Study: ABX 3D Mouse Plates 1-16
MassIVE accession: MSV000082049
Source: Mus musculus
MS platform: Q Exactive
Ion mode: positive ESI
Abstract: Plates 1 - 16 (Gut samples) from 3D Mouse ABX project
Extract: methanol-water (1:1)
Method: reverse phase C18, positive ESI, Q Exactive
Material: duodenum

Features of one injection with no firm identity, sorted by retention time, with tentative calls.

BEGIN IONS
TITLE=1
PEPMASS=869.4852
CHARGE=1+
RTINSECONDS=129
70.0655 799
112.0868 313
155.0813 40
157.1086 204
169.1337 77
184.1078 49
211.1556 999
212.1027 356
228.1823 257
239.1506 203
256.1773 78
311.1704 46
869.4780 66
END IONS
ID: Fragments with one fitting formula: 169.1337 C9H17N2O+, 157.1086 C6H13N4O+, 112.0868 C5H10N3+, 70.0655 C4H8N+. Often a marker: 70.0655 (proline immonium); isomers are possible. No confident formula. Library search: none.

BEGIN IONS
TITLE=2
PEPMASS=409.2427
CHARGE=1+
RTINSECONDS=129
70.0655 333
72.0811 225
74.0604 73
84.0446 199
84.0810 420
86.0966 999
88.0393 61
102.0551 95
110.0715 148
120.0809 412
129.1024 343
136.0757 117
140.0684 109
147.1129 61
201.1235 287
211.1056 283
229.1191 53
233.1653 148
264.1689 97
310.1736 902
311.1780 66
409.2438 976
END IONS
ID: Fragments with one fitting formula: 147.1129 C6H15N2O2+, 136.0757 C8H10NO+, 120.0809 C8H10N+, 110.0715 C5H8N3+, 102.0551 C4H8NO2+, 88.0393 C3H6NO2+, 86.0966 C5H12N+, 84.0810 C5H10N+, 84.0446 C4H6NO+, 74.0604 C3H8NO+, 72.0811 C4H10N+, 70.0655 C4H8N+. Often a marker: 120.0809 (phenylalanine immonium), 86.0966 (leucine or isoleucine immonium), 84.0810 (lysine or pipecolate immonium); isomers are possible. No confident formula. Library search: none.

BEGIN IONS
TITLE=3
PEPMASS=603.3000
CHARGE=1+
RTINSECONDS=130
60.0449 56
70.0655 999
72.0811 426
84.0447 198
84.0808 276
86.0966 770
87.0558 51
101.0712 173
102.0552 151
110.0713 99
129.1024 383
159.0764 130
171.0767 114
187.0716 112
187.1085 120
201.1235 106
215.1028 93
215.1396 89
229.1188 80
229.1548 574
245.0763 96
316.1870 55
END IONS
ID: Fragments with one fitting formula: 171.0767 C7H11N2O3+, 159.0764 C6H11N2O3+, 110.0713 C5H8N3+, 102.0552 C4H8NO2+, 101.0712 C4H9N2O+, 87.0558 C3H7N2O+, 86.0966 C5H12N+, 84.0808 C5H10N+, 84.0447 C4H6NO+, 72.0811 C4H10N+, 70.0655 C4H8N+, 60.0449 C2H6NO+. Often a marker: 86.0966 (leucine or isoleucine immonium), 84.0808 (lysine or pipecolate immonium), 84.0447 (glutamate or glutamine fragment); isomers are possible. No confident formula. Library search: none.

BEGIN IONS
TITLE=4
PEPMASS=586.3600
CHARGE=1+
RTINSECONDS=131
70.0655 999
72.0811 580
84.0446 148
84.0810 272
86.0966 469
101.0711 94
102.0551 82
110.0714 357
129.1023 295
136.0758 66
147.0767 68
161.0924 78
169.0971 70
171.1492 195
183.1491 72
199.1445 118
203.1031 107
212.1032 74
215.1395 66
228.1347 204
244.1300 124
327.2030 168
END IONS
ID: Fragments with one fitting formula: 171.1492 C9H19N2O+, 169.0971 C8H13N2O2+, 161.0924 C6H13N2O3+, 147.0767 C5H11N2O3+, 136.0758 C8H10NO+, 110.0714 C5H8N3+, 102.0551 C4H8NO2+, 101.0711 C4H9N2O+, 86.0966 C5H12N+, 84.0810 C5H10N+, 84.0446 C4H6NO+, 72.0811 C4H10N+, 70.0655 C4H8N+. Often a marker: 110.0714 (histidine immonium), 86.0966 (leucine or isoleucine immonium), 84.0810 (lysine or pipecolate immonium); isomers are possible. Formula candidates: C31H48N5O6+ (100% of fragment height). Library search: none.

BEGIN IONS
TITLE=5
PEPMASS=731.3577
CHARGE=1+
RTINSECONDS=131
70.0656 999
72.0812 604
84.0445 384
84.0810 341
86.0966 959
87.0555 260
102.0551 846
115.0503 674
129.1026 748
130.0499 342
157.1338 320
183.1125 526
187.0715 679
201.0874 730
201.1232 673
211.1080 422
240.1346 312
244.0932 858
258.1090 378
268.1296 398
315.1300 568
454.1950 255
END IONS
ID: Likely formula C30H50N8O13 ([M+H]+, ion C30H51N8O13+). Estimated probability 0.84.
Assigned peaks: 268.1296 C12H18N3O4+; 244.0932 C9H14N3O5+; 240.1346 C11H18N3O3+; 211.1080 C10H15N2O3+; 201.1232 C9H17N2O3+; 201.0874 C8H13N2O4+; 187.0715 C7H11N2O4+; 183.1125 C9H15N2O2+; 157.1338 C8H17N2O+; 130.0499 C5H8NO3+; 115.0503 C4H7N2O2+; 102.0551 C4H8NO2+; 87.0555 C3H7N2O+; 86.0966 C5H12N+; 84.0810 C5H10N+; 84.0445 C4H6NO+; 72.0812 C4H10N+; 70.0656 C4H8N+

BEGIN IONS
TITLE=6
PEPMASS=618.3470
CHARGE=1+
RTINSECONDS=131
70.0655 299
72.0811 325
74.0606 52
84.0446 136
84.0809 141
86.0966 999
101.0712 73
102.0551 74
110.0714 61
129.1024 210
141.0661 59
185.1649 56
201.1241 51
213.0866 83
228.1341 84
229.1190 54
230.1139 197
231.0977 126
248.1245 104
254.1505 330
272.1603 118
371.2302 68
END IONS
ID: Best ion formula, uncertain: C26H48N7O10+. Estimated probability 0.75.
Assigned peaks: 371.2302 C17H31N4O5+; 272.1603 C12H22N3O4+; 254.1505 C12H20N3O3+; 248.1245 C9H18N3O5+; 231.0977 C9H15N2O5+; 230.1139 C9H16N3O4+; 228.1341 C10H18N3O3+; 213.0866 C9H13N2O4+; 201.1241 C9H17N2O3+; 185.1649 C10H21N2O+; 141.0661 C6H9N2O2+; 110.0714 C5H8N3+; 102.0551 C4H8NO2+; 101.0712 C4H9N2O+; 86.0966 C5H12N+; 84.0809 C5H10N+; 84.0446 C4H6NO+; 74.0606 C3H8NO+; 72.0811 C4H10N+; 70.0655 C4H8N+
Structure candidates for C26H47N7O10 [M+H]+, most likely first: CC(C)CC(NC(=O)C(NC(=O)CN)C(C)O)C(=O)NC(C(=O)NC(CCC(N)=O)C(=O)NC(C(=O)O)C(C)O)C(C)C (in silico) (12%); not listed (88%)

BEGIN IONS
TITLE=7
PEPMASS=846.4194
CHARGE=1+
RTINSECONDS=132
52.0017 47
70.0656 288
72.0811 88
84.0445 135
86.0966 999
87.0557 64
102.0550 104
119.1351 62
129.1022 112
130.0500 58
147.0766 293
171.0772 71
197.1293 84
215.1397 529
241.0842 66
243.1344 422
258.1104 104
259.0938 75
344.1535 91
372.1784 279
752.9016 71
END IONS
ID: Likely formula C35H59N9O15 ([M+H]+, ion C35H60N9O15+). Estimated probability 0.87.
Assigned peaks: 344.1535 C8H22N7O8+; 258.1104 C11H12N7O+; 243.1344 C11H19N2O4+; 241.0842 C11H9N6O+; 215.1397 C10H19N2O3+; 197.1293 C10H17N2O2+; 171.0772 C7H11N2O3+; 147.0766 C5H11N2O3+; 130.0500 C5H8NO3+; 102.0550 C4H8NO2+; 87.0557 C3H7N2O+; 86.0966 C5H12N+; 84.0445 C4H6NO+; 72.0811 C4H10N+; 70.0656 C4H8N+

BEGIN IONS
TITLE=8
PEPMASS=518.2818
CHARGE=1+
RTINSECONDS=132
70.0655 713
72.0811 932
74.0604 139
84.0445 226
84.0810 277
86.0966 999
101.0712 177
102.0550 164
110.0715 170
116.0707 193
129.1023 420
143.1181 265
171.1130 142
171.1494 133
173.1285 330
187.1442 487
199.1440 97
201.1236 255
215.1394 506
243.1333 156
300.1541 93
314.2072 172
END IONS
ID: Likely formula C22H39N5O9 ([M+H]+, ion C22H40N5O9+). This scan alone may not settle the call. Estimated probability 0.73.
Assigned peaks: 314.2072 C15H28N3O4+; 243.1333 C11H19N2O4+; 215.1394 C10H19N2O3+; 201.1236 C9H17N2O3+; 199.1440 C10H19N2O2+; 187.1442 C9H19N2O2+; 173.1285 C8H17N2O2+; 171.1494 C9H19N2O+; 171.1130 C8H15N2O2+; 143.1181 C7H15N2O+; 116.0707 C5H10NO2+; 110.0715 C5H8N3+; 102.0550 C4H8NO2+; 101.0712 C4H9N2O+; 86.0966 C5H12N+; 84.0810 C5H10N+; 84.0445 C4H6NO+; 74.0604 C3H8NO+; 72.0811 C4H10N+; 70.0655 C4H8N+
